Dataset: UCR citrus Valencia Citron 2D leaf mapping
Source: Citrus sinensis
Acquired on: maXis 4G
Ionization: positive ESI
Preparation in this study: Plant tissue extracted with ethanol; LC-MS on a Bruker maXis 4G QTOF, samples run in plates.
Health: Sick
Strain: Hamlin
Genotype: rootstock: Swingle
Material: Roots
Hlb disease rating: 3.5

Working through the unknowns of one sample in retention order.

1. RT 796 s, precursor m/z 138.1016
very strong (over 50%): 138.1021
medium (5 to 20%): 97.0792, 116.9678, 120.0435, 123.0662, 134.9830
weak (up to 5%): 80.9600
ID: Best ion formula, uncertain: C7H12N3+. This scan alone may not settle the call.

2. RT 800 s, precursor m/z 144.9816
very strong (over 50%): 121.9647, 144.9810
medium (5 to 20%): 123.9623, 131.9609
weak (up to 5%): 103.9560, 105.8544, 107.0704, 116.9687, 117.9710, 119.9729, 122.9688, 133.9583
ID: Likely inorganic or metal-containing ion. Confidence 0.80.

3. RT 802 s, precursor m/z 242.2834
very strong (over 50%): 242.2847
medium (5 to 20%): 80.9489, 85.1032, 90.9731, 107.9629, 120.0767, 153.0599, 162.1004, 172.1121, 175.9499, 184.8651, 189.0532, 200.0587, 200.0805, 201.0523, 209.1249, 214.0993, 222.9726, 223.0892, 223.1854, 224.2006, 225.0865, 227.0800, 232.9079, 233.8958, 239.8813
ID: Best ion formula, uncertain: C16H36N+. This scan alone may not settle the call. Some main peaks are unassigned, so the spectrum may be mixed.

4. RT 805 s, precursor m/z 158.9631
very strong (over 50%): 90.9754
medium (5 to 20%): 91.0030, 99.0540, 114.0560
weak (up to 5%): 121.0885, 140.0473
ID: Likely salt cluster ion: C2H2O4Na3+. This scan alone may not settle the call. Confidence 0.95.

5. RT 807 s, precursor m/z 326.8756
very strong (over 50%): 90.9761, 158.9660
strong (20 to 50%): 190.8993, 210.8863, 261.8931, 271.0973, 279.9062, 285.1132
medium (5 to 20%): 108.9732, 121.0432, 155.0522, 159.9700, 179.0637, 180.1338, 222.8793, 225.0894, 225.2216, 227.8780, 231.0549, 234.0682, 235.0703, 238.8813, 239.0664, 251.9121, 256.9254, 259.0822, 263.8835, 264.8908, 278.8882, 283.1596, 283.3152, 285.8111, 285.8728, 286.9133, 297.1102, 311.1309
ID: Likely inorganic or metal-containing ion. This scan alone may not settle the call. Confidence 0.78.

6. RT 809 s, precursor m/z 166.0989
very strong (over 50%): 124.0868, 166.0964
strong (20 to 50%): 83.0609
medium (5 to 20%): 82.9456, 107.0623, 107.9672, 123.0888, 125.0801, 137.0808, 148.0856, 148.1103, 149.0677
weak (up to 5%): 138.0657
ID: C8H12N3O+; most likely C8H11N3O as [M+H]+. No structure assigned. This scan alone may not settle the call. Confidence 0.83.
Annotated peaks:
  166.0964 C8H12N3O+ precursor
  148.0856 C8H10N3+ (H2O lost)
  138.0657 C6H8N3O+ (C2H4 lost)
  124.0868 C6H10N3+ (C2H2O lost)
  83.0609 C4H7N2+ (C4H5NO lost)

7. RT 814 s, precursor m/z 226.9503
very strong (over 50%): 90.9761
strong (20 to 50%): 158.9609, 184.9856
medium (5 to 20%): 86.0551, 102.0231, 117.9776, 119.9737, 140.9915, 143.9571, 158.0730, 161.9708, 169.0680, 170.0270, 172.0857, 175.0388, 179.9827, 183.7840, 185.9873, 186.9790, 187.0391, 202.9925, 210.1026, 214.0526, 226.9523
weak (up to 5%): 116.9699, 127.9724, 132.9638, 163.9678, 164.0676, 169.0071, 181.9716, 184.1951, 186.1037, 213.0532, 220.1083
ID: Likely inorganic or metal-containing ion. This scan alone may not settle the call. Confidence 0.78.

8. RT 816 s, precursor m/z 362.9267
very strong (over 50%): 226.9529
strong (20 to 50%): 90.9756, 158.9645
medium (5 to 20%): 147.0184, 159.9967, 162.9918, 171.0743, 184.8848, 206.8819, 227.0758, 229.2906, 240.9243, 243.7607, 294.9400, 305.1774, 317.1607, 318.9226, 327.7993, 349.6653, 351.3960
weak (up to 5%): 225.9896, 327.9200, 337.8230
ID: Likely inorganic or metal-containing ion. This scan alone may not settle the call. Confidence 0.73.

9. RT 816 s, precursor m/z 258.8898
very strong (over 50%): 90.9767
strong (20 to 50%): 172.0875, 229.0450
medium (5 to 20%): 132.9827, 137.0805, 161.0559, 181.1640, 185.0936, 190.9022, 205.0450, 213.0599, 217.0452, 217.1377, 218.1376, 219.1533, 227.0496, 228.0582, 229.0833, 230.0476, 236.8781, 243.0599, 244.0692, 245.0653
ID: Likely inorganic or metal-containing ion. This scan alone may not settle the call. Confidence 0.75.

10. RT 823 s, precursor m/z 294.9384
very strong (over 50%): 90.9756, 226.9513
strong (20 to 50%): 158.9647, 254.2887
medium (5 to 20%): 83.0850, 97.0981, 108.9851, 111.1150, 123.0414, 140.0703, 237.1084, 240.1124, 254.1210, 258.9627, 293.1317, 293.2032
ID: Likely inorganic or metal-containing ion. Confidence 0.80.

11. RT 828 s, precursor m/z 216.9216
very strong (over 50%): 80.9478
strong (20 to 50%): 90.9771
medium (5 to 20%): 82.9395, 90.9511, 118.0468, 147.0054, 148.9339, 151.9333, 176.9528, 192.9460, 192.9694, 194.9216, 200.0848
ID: Best ion formula, uncertain: C5H4Cl3O3+. This scan alone may not settle the call. Some main peaks are unassigned, so the spectrum may be mixed.

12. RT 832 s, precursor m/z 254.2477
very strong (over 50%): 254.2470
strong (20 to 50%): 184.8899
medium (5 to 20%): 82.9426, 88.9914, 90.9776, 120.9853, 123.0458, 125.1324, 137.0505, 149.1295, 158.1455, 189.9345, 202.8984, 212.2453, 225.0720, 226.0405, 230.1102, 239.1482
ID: Best ion formula, uncertain: C16H32NO+. This scan alone may not settle the call.

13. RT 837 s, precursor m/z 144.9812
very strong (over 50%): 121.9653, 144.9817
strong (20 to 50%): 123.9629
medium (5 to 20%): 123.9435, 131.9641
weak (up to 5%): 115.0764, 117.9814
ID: Likely inorganic or metal-containing ion. Confidence 0.80.

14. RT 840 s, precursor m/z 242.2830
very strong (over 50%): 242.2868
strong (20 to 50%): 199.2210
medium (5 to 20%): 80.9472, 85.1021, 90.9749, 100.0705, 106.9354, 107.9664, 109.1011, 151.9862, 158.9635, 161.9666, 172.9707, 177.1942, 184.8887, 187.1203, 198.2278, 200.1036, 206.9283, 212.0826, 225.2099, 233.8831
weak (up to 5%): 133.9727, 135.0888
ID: Fragments with one fitting formula: 85.1021 C6H13+.

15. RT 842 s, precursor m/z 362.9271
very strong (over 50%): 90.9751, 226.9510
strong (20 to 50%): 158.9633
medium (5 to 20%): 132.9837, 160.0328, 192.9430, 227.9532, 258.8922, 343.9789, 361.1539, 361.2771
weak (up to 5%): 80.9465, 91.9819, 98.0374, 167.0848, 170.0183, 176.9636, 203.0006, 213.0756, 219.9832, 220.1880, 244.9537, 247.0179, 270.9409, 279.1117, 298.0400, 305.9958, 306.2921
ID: Likely inorganic or metal-containing ion. Confidence 0.80.
